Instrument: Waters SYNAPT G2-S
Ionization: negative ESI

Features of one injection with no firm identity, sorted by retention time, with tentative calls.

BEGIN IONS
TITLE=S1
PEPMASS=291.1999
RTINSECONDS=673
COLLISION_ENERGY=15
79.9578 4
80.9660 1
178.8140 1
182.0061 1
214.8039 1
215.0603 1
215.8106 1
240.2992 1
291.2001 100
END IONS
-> Formula candidates: C15H31O3S- 0.13.

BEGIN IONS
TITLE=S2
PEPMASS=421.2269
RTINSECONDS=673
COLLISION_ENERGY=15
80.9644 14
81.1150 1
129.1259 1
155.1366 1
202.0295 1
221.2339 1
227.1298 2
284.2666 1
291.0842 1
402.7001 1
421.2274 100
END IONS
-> Tentatively Docusate, CCCCC(CC)COC(=O)CC(C(=O)OCC(CC)CCCC)S(=O)(=O)O (C20H38O7S, [M-H]-). Likely class: Fatty Acyls. A better scan would help confirm this.
Ranked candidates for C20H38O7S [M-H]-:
53% Docusate, CCCCC(CC)COC(=O)CC(C(=O)OCC(CC)CCCC)S(=O)(=O)O
7% 1,4-dioctoxy-1,4-dioxobutane-2-sulfonic acid, CCCCCCCCOC(=O)CC(C(=O)OCCCCCCCC)S(=O)(=O)O
4% 1,4-di(octan-2-yloxy)-1,4-dioxobutane-2-sulfonic acid, CCCCCCC(C)OC(=O)CC(C(=O)OC(C)CCCCCC)S(=O)(=O)O
36% none of these

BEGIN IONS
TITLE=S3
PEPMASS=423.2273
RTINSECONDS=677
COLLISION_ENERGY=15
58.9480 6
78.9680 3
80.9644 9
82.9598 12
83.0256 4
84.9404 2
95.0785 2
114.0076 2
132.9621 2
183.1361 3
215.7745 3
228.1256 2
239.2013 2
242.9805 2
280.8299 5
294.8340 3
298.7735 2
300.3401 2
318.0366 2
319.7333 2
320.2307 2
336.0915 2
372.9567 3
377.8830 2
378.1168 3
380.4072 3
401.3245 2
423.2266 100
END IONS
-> No annotation.
